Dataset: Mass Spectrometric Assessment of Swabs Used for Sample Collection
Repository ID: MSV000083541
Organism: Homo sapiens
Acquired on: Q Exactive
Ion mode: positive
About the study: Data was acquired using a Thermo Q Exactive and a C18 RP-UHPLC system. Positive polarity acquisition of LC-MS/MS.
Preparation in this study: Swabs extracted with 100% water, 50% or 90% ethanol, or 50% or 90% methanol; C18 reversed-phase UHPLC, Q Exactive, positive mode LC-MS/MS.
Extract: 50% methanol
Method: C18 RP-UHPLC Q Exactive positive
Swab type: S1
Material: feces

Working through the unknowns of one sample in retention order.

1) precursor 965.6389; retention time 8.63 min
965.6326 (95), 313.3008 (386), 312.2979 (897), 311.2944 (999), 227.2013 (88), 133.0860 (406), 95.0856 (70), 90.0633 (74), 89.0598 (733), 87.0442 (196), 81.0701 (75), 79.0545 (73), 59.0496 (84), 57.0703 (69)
Small ions: 95.0856 C7H11+, 89.0598 C4H9O2+, 87.0442 C4H7O2+, 81.0701 C6H9+, 79.0545 C6H7+, 59.0496 C3H7O+, 57.0703 C4H9+. No confident formula. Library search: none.

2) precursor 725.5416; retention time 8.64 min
311.2945 (79) C20H39O2+, 227.2006 (102) C14H27O2+, 172.1414 (59), 171.1382 (999) C10H19O2+, 133.0861 (183), 95.0857 (53) C7H11+, 89.0599 (450) C4H9O2+, 87.0443 (120) C4H7O2+, 85.1013 (98) C6H13+, 73.0652 (50) C4H9O+, 73.0288 (51) C3H5O2+, 71.0859 (91) C5H11+, 69.0702 (54) C5H9+, 57.0704 (147) C4H9+
Ion formula probably C38H77O12+.

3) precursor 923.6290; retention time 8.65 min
923.6278 (866) C46H92NaO16+ precursor, 227.2006 (290) C14H27O2+, 133.1009 (87), 133.0859 (508), 107.0859 (114) C8H11+, 95.0858 (252) C7H11+, 93.0699 (101) C7H9+, 91.0546 (112) C7H7+, 89.0599 (999) C4H9O2+, 87.0444 (427) C4H7O2+, 81.0701 (231) C6H9+, 79.0545 (186) C6H7+, 73.0286 (103) C3H5O2+, 57.0704 (93) C4H9+
Ion formula probably C46H92NaO16+. This ion alone may not settle the call.

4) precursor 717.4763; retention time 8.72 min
717.4772 (999) C36H70NaO12+ precursor, 659.4728 (131), 451.2144 (60) C18H36NaO11+, 407.1892 (210) C16H32NaO10+, 227.2011 (124) C14H27O2+, 199.1691 (91) C12H23O2+, 133.0863 (238), 117.0911 (58) C6H13O2+, 89.0599 (550) C4H9O2+, 87.0442 (153) C4H7O2+, 85.1013 (38) C6H13+, 73.0287 (84) C3H5O2+, 71.0859 (100) C5H11+, 57.0705 (152) C4H9+
Tentatively CCCCCCCCCCCCCCCCCC(=O)OCCOCCOCCOCCOCCOCCOCCOCCOCC(=O)O or a related isomer (C36H70O12, [M+Na]+).
Chance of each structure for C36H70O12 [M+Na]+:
- CCCCCCCCCCCCCCCCCC(=O)OCCOCCOCCOCCOCCOCCOCCOCCOCC(=O)O: 63%
- none of these: 37%

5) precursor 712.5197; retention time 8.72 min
312.2979 (101), 311.2944 (999) C20H39O2+, 133.0862 (46), 103.0391 (204) C4H7O3+, 89.0599 (100) C4H9O2+, 87.0443 (56) C4H7O2+
[M+NH4]+ of C36H70O12; probably CCCCCCCCCCCCCCCCCC(=O)OCCOCCOCCOCCOCCOCCOCCOCCOCC(=O)O or a near isomer. Likely class: Carboxylic acids and derivatives.
Chance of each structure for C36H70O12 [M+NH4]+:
- CCCCCCCCCCCCCCCCCC(=O)OCCOCCOCCOCCOCCOCCOCCOCCOCC(=O)O: 72%
- none of these: 28%

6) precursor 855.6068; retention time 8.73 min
228.2043 (63), 227.2009 (919) C14H27O2+, 199.1694 (43) C12H23O2+, 172.1415 (74), 171.1382 (999) C10H19O2+, 133.0861 (86), 89.0599 (193) C4H9O2+, 87.0442 (75) C4H7O2+, 57.0704 (92) C4H9+
[M+H]+ of C44H86O15; probably CCCCCCCCCCCC(=O)OCCOCCOCCOCCOCCOCCOCCOCCOCCOCCOCCOCCOC(=O)CCCCCCC or a near isomer.
Chance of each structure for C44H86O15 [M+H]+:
- CCCCCCCCCCCC(=O)OCCOCCOCCOCCOCCOCCOCCOCCOCCOCCOCCOCCOC(=O)CCCCCCC: 71%
- CCCCCCCCCCCC(=O)OCCOCCOCCOCCOCCOCCOCCOCCOCCOCCOCCOCCOC(=O)C(CC)CCCC: 5%
- none of these: 24%

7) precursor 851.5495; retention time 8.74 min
227.2018 (120) C14H27O2+, 145.1013 (88) C11H13+, 133.0865 (444), 131.0858 (103) C10H11+, 121.1008 (87) C9H13+, 95.0858 (123) C7H11+, 93.0700 (101) C7H9+, 91.0546 (107) C7H7+, 89.0599 (999) C4H9O2+, 87.0443 (362) C4H7O2+, 81.0703 (89) C6H9+, 71.0859 (120) C5H11+, 67.0548 (92) C5H7+, 57.0704 (284) C4H9+
Likely formula C42H84O14 ([M+K]+, ion C42H84KO14+). Likely class: Fatty Acyls. This ion alone may not settle the call.

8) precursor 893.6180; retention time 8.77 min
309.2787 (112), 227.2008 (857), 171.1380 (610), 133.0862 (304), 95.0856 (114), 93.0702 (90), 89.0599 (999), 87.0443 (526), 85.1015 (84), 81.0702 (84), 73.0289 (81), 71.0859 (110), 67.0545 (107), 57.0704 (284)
Small ions: 171.1380 C10H19O2+, 95.0856 C7H11+, 93.0702 C7H9+, 89.0599 C4H9O2+, 87.0443 C4H7O2+, 85.1015 C6H13+, 81.0702 C6H9+, 73.0289 C3H5O2+, 71.0859 C5H11+, 67.0545 C5H7+, 57.0704 C4H9+. No confident formula. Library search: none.
